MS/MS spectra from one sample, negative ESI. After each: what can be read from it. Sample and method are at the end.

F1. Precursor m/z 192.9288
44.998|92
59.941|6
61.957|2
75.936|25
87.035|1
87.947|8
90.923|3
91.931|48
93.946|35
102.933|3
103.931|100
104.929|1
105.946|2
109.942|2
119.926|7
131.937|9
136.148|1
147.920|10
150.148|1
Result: Likely inorganic or metal-containing ion. (p = 0.80). It comes off at 10.4 min. Collision energy 35.

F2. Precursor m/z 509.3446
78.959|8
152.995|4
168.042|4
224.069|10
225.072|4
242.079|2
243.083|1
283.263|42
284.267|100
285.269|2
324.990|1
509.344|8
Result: The ion is C25H51NO7P-. The selected precursor is its M+1 isotope peak. It comes off at 10.4 min. Collision energy 35.

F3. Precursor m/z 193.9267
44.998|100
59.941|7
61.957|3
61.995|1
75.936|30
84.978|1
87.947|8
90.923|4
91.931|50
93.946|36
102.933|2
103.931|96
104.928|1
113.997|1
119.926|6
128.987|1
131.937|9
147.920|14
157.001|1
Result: Likely inorganic or metal-containing ion. (p = 0.80). It comes off at 10.4 min. Collision energy 35.

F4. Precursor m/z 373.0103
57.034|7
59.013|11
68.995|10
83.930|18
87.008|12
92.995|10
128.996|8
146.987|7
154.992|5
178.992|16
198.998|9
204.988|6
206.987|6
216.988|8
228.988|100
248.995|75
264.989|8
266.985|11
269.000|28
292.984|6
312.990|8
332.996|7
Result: Not annotated. It comes off at 10.5 min. Collision energy 35.

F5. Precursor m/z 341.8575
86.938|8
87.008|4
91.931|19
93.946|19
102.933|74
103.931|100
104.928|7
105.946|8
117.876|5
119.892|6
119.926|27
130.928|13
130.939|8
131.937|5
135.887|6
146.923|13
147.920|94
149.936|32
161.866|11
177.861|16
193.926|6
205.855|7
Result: Likely inorganic or metal-containing ion. (p = 0.80). It comes off at 10.6 min. Collision energy 35.

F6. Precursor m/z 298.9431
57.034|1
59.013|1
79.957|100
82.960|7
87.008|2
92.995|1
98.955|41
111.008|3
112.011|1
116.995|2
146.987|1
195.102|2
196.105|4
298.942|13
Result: Likely inorganic or metal-containing ion. (p = 0.80). It comes off at 10.6 min. Collision energy 35.

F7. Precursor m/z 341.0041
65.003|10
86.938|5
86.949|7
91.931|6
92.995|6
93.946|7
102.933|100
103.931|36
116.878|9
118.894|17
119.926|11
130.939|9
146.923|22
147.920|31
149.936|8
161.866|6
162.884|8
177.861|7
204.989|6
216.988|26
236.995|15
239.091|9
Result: Likely nickel adduct ion: NiC10H11N4O6-. (p = 0.56) The spectrum may be mixed. It comes off at 10.6 min. Collision energy 35.

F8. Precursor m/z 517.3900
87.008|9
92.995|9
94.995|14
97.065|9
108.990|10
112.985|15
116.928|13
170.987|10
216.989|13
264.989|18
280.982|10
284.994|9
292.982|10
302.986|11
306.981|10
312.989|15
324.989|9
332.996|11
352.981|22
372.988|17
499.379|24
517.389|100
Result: Tentative composition C32H53O5-. Much of the strong signal is not assigned to this ion. The spectrum may be mixed. It comes off at 10.7 min. Collision energy 35.

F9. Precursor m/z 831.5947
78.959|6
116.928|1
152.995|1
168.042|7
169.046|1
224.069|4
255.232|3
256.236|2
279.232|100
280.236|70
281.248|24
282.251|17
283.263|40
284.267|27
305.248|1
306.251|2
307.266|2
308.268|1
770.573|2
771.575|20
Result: Tentative composition C45H85NO10P-. It comes off at 10.7 min. Collision energy 35.

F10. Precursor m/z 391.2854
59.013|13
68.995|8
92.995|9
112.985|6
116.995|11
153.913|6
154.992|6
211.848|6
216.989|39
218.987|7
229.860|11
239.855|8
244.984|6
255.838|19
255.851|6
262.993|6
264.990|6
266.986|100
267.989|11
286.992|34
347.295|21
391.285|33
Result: C24H39O4-; most likely C24H40O4 as [M-H]-. No structure assigned. Much of the strong signal is not assigned to this ion. The spectrum may be mixed. It comes off at 10.8 min. Collision energy 35.

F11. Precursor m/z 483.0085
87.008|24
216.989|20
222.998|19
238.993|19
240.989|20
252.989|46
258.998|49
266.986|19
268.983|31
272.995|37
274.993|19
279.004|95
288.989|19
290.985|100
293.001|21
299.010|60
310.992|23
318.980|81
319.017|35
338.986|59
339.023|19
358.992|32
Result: Not annotated. The spectrum may be mixed. It comes off at 11.0 min. Collision energy 35.

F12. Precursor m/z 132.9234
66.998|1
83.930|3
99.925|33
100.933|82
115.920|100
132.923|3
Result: Likely inorganic or metal-containing ion. (p = 0.80). It comes off at 11.0 min. Collision energy 35.

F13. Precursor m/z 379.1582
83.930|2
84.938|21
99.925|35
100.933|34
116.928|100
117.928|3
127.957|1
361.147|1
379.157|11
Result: Likely metal adduct ion. (p = 0.55). It comes off at 11.0 min. Collision energy 35.

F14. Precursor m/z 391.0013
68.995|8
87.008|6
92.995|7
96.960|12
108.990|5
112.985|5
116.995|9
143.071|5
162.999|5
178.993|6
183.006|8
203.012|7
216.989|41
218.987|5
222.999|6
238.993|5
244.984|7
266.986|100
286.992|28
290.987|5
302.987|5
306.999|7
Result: Unknown. It comes off at 11.0 min. Collision energy 35.

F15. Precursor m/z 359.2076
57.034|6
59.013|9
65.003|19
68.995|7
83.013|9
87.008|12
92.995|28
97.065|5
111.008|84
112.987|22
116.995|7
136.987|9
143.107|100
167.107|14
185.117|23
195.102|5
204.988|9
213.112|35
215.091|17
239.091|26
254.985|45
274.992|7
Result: [M-H]- of C18H32O7; a weak lead is CCCCCCOC(=O)CC(O)(CC(=O)OCCCCCC)C(=O)O or something close to it. Class: Carboxylic acids and derivatives. (p = 0.52) The spectrum may be mixed. It comes off at 11.0 min. Collision energy 35.
Peak assignments: 215.091: C10H15O5- | 213.112: C11H17O4- | 195.102: C11H15O3- | 185.117: C10H17O3- | 167.107: C10H15O2- | 143.107: C8H15O2- | 112.987: C4HO4- | 111.008: C5H3O3- | 97.065: C6H9O- | 87.008: C3H3O3- | 83.013: C4H3O2- | 65.003: C4HO- | 59.013: C2H3O2- | 57.034: C3H5O-
Candidates for C18H32O7 [M-H]-, with the chance of each: CCCCCCOC(=O)CC(O)(CC(=O)OCCCCCC)C(=O)O: 36% | 5-hexoxy-3-hexoxycarbonyl-3-hydroxy-5-oxopentanoic acid, CCCCCCOC(=O)CC(O)(CC(=O)O)C(=O)OCCCCCC: 6% | not listed: 58%

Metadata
Organism: Homo sapiens
Acquired on: Thermo Orbitrap Fusion Lumos Tribrid
Treatment: CD19 CAR T cell therapy
Time: day 28 after CAR T infusion
Material: bone marrow serum
Method: reversed-phase negative
Clinical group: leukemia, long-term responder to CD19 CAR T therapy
Sample metadata: sample source: Bone marrow serum
Project: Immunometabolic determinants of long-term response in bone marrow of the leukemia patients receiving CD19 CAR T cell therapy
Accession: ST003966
